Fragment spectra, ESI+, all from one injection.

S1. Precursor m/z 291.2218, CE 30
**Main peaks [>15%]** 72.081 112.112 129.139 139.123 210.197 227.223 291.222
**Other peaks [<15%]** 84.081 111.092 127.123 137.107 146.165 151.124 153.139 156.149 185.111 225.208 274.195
Low-mass fragments fit 146.165 C7H20N3+, 129.139 C7H17N2+, 127.123 C7H15N2+, 112.112 C7H14N+, 84.081 C5H10N+, 72.081 C4H10N+. Candidate ion formulas, none certain: C13H31N4OS+ (score 0.20, explains 88%). RT 588 s.

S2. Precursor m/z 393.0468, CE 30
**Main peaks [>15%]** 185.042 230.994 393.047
Ion formula probably C12H18NaO11S+. Estimated probability 0.78. RT 373 s.
Assigned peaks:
- 393.047 = precursor
- 230.994 = C6H8NaO6S+

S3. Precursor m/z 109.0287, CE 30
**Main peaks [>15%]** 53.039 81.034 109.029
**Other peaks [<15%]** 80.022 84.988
Likely formula C6H4O2 ([M+H]+, ion C6H5O2+). Estimated probability 0.77. RT 572 s.
Ranked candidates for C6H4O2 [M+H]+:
- 1,4-benzoquinone, O=C1C=CC(=O)C=C1, p=34%
- something else, p=66%
Assigned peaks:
- 109.029 = precursor
- 81.034 = C5H5O+
- 53.039 = C4H5+

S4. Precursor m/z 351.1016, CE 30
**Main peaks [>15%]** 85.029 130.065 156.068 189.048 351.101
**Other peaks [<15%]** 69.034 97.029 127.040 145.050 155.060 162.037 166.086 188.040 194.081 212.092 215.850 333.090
Likely formula C16H18N2O5S ([M+H]+, ion C16H19N2O5S+). Estimated probability 0.73. RT 259 s.
Assigned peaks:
- 351.101 = precursor
- 333.090 = C16H17N2O4S+
- 212.092 = C10H14NO4+
- 194.081 = C10H12NO3+
- 189.048 = C10H9N2S+
- 162.037 = C9H8NS+
- 156.068 = C10H8N2+•
- 155.060 = C10H7N2+
- 130.065 = C9H8N+
- 127.040 = C6H7O3+
- 97.029 = C5H5O2+
- 85.029 = C4H5O2+
- 69.034 = C4H5O+

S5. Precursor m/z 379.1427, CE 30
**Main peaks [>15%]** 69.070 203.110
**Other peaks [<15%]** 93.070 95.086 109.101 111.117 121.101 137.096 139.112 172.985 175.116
Mass differences fit C6H8O6 to 203.110. Candidate ion formulas, none certain: C16H27O8S+ (score 0.59, explains 92%). Top candidate: [M+H]+ of C16H26O8S. Under C16H27O8S+: assigned ions: 203.110 C10H19O2S+, 175.116 C9H19OS+, 139.112 C9H15O+, 121.101 C9H13+, 111.117 C8H15+, 95.086 C7H11+, 69.070 C5H9+. The spectrum may be mixed. RT 338 s.

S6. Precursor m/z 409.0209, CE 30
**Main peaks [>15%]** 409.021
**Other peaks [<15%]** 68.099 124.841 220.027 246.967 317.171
Likely formula C12H18O11S ([M+K]+, ion C12H18KO11S+). Another ion of the same compound would help confirm this. Estimated probability 0.87. RT 372 s.
Assigned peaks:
- 409.021 = precursor
- 246.967 = C6H8KO6S+

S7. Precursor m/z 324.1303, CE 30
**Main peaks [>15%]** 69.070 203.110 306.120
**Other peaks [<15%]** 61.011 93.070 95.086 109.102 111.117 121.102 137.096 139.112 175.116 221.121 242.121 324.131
Ion formula probably C13H26NO4S2+. Estimated probability 0.76. RT 294 s.
Assigned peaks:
- 324.131 = precursor
- 306.120 = C13H24NO3S2+
- 242.121 = C12H20NO2S+
- 203.110 = C10H19O2S+
- 175.116 = C9H19OS+
- 139.112 = C9H15O+
- 111.117 = C8H15+
- 69.070 = C5H9+

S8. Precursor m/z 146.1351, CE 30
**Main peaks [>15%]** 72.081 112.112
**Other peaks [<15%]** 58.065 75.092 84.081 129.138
Unassigned. The spectrum may be mixed. RT 599 s.

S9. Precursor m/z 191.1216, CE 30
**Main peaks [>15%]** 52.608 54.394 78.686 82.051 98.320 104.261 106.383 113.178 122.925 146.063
The ion is C8H19N2OS+. Another ion of the same compound would help confirm this. Some main peaks are unassigned, so the spectrum may be mixed. RT 447 s.

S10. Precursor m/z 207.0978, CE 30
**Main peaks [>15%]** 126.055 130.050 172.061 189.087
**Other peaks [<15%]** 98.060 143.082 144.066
Likely formula C7H14N2O5 ([M+H]+, ion C7H15N2O5+). Estimated probability 0.79. RT 513 s.
Ranked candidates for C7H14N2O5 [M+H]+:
- NC(=O)CCC(NCC(O)O)C(=O)O (in silico), p=11%
- CC(NC(CC(N)=O)C(=O)O)C(O)O, p=5%
- 2,6-diamino-4-hydroxyheptanedioic acid, NC(CC(O)CC(N)C(=O)O)C(=O)O, p=4%
- NC(O)CNC(CCC(=O)O)C(=O)O (in silico), p=3%
- something else, p=77%
Assigned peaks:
- 189.087 = C7H13N2O4+
- 172.061 = C7H10NO4+
- 144.066 = C6H10NO3+
- 143.082 = C6H11N2O2+
- 130.050 = C5H8NO3+
- 126.055 = C6H8NO2+
- 98.060 = C5H8NO+

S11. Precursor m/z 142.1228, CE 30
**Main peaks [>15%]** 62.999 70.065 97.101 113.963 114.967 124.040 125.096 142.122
The ion is C8H16NO+. This scan alone may not settle the call. Estimated probability 0.98. RT 270 s.
Ranked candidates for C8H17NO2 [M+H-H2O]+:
- Pregabalin, CC(C)CC(CN)CC(=O)O, p=26%
- something else, p=74%
Assigned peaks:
- 142.122 = precursor
- 125.096 = C8H13O+
- 97.101 = C7H13+
- 70.065 = C4H8N+

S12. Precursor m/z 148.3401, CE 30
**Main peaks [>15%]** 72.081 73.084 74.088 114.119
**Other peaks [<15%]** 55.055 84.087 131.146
Not annotated. The spectrum may be mixed. RT 600 s.

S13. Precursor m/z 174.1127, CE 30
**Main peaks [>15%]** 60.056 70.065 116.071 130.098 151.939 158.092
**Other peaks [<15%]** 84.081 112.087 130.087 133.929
[M+H]+ of C8H15NO3; a weak lead is CC(=O)CC(C)NC(C)C(=O)O or something close to it. RT 801 s.

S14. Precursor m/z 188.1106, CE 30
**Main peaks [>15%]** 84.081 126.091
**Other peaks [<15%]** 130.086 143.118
[M+H]+ of C9H17NOS; a weak lead is Molinate, CCSC(=O)N1CCCCCC1 or something close to it. Estimated probability 0.52. The spectrum may be mixed. RT 476 s.
Ranked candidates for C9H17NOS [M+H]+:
- Molinate, CCSC(=O)N1CCCCCC1, p=48%
- something else, p=52%
Assigned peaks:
- 126.091 = C7H12NO+
- 84.081 = C5H10N+

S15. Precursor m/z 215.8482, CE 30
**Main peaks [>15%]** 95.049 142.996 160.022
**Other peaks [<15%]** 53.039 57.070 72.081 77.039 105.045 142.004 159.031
No annotation. RT 509 s.

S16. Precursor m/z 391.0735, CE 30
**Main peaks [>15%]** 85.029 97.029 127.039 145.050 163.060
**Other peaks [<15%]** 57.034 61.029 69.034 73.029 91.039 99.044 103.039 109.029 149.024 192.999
[M+H]+ of C12H22O10S2; best candidate, uncertain: OCC1OC(SSC2OC(CO)C(O)C(O)C2O)C(O)C(O)C1O. Estimated probability 0.66. RT 484 s.
Ranked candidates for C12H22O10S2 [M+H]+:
- OCC1OC(SSC2OC(CO)C(O)C(O)C2O)C(O)C(O)C1O, p=66%
- something else, p=34%
Assigned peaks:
- 149.024 = C8H5O3+
- 145.050 = C6H9O4+
- 127.039 = C6H7O3+
- 109.029 = C6H5O2+
- 97.029 = C5H5O2+
- 91.039 = C3H7O3+
- 85.029 = C4H5O2+
- 69.034 = C4H5O+
- 61.029 = C2H5O2+

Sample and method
Sample origin: Arabidopsis thaliana
Mass spectrometer: Thermo Q Exactive HF hybrid Orbitrap
Material: plant tissue
Method: HILIC amide, positive mode
Study: Arabidopsis Nit1 knockout metabolomics
